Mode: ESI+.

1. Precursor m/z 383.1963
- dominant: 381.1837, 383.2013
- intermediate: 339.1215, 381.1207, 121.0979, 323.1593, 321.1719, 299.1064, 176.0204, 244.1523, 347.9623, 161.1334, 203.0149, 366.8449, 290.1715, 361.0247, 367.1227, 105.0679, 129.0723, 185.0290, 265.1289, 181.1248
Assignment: Best ion formula, uncertain: C22H27N2O4+. Eluted at 284 s.

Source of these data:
Sample origin: Homo sapiens
MS platform: maXis impact HD
Run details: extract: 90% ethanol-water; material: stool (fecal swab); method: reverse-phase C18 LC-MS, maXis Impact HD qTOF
Dataset: American Gut Phase 1 - Metabolomics
Repository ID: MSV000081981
